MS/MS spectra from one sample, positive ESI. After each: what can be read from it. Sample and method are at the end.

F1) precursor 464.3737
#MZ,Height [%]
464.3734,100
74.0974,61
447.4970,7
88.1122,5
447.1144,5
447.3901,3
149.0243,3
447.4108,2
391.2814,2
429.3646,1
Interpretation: Ion formula probably C28H50NO4+. Likely class: Steroids and steroid derivatives. A better scan would help confirm this. Confidence 0.75. Eluted at 694 s.
Fragment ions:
m/z 74.0974 C4H12N+
m/z 88.1122 C5H14N+
m/z 149.0243 C8H5O3+
m/z 464.3734 precursor

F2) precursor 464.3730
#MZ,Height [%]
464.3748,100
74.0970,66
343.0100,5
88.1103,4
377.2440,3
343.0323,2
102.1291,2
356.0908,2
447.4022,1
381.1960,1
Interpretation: Ion formula probably C28H50NO4+. Likely class: Steroids and steroid derivatives. Confidence 0.76. Eluted at 660 s.
Fragment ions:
m/z 74.0970 C4H12N+
m/z 464.3748 precursor

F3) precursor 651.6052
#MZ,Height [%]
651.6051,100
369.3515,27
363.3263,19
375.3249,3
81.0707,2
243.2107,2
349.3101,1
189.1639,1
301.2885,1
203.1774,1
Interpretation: Tentatively the lipid CE 18:1 (C45H78O2, [M+H]+). Confidence 0.60. Eluted at 656 s.
Fragment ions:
m/z 81.0707 C6H9+
m/z 189.1639 C14H21+
m/z 243.2107 C18H27+
m/z 301.2885 C22H37+
m/z 349.3101 C23H41O2+
m/z 363.3263 C24H43O2+
m/z 369.3515 C27H45+
m/z 375.3249 C25H43O2+
m/z 651.6051 precursor

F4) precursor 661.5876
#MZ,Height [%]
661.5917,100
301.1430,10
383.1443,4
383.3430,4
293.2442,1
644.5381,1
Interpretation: Ion formula probably C44H78NaO2+. This ion alone may not settle the call. Eluted at 668 s.

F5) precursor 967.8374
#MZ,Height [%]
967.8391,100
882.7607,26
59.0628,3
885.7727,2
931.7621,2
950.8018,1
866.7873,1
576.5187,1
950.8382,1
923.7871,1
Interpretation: Ion formula probably C61H111N2O6+. This ion alone may not settle the call. Eluted at 631 s.

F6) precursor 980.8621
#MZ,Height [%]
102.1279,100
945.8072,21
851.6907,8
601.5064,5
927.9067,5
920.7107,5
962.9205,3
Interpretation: Ion formula probably C63H114NO6+. A better scan would help confirm this. Confidence 0.71. Eluted at 605 s.

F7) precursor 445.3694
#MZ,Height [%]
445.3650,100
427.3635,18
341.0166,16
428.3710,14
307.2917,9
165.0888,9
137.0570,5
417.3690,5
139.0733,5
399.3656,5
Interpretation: Reads as siloxane background ion. A better scan would help confirm this. Confidence 0.90. Eluted at 606 s.

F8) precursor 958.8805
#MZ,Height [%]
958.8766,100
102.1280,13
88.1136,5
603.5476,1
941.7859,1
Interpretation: Ion formula probably C61H116NO6+. A better scan would help confirm this. Confidence 0.70. Eluted at 625 s.

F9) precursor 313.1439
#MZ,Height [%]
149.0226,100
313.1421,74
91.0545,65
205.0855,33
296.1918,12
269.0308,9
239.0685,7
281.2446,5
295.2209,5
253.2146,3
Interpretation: Tentative formulas, best first: C19H21O4+ (43% of fragment height). Top candidate: [M+H]+ of C19H20O4. Assuming C19H21O4+: peaks explained: 205.0855 C12H13O3+, 149.0226 C8H5O3+, 91.0545 C7H7+. Eluted at 698 s.

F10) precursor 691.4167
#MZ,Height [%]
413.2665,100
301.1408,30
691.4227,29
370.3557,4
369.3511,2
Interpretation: Ion formula probably C40H60NaO8+. Confidence 0.68. Eluted at 681 s.
Fragment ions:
m/z 301.1408 C16H22NaO4+
m/z 691.4227 precursor

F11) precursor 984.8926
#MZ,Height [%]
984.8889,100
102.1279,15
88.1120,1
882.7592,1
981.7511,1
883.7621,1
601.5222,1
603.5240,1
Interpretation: Ion formula probably C63H118NO6+. A better scan would help confirm this. Confidence 0.81. Eluted at 628 s.
Fragment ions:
m/z 601.5222 C39H69O4+
m/z 984.8889 precursor

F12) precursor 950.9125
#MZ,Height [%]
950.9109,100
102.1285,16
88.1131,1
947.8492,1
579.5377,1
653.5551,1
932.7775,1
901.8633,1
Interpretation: Ion formula probably C60H120NO6+. Confidence 0.73. Eluted at 653 s.

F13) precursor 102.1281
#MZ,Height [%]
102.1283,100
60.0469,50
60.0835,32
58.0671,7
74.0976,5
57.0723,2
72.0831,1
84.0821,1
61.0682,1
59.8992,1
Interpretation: Ion formula probably C6H16N+. Eluted at 679 s.

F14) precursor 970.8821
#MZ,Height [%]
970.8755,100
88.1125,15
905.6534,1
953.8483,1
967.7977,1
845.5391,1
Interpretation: Ion formula probably C62H116NO6+. Confidence 0.82. Eluted at 628 s.
Fragment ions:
m/z 953.8483 C62H113O6+
m/z 970.8755 precursor

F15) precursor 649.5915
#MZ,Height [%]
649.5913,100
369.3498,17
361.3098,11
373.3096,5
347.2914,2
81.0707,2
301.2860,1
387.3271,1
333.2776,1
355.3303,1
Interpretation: Tentatively the lipid CE 18:2 (C45H76O2, [M+H]+). Confidence 0.56. Eluted at 639 s.
Fragment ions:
m/z 81.0707 C6H9+
m/z 333.2776 C22H37O2+
m/z 361.3098 C24H41O2+
m/z 369.3498 C27H45+
m/z 373.3096 C25H41O2+
m/z 387.3271 C26H43O2+
m/z 649.5913 precursor

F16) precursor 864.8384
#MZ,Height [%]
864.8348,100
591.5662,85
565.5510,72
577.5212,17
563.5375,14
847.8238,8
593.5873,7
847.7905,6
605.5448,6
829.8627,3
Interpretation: The ion is C55H110NO5+. A better scan would help confirm this. Eluted at 670 s.

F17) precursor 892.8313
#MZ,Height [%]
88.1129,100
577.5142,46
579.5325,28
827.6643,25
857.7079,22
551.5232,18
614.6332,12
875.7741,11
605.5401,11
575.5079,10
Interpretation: Ion formula probably C56H110NO6+. A better scan would help confirm this. Confidence 0.75. Eluted at 620 s.
Fragment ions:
m/z 579.5325 C37H71O4+
m/z 605.5401 C38H71NO4+•

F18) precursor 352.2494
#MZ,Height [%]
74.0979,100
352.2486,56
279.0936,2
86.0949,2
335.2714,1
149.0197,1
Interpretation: The ion is C20H34NO4+. A better scan would help confirm this. Eluted at 688 s.

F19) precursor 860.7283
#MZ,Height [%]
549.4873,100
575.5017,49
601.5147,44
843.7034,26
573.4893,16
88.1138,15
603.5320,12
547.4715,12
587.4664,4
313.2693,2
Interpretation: Ion formula probably C53H98NO7+. Eluted at 576 s.
Fragment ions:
m/z 547.4715 C35H63O4+
m/z 549.4873 C35H65O4+
m/z 573.4893 C37H65O4+
m/z 575.5017 C37H67O4+
m/z 587.4664 C37H63O5+
m/z 603.5320 C39H71O4+
m/z 843.7034 C53H95O7+

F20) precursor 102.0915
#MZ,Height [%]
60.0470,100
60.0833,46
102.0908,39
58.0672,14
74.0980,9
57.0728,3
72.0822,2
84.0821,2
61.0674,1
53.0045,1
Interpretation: Ion formula probably C5H12NO+. Eluted at 741 s.

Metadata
Method: positive mode
Run type: pooled QC
Dataset: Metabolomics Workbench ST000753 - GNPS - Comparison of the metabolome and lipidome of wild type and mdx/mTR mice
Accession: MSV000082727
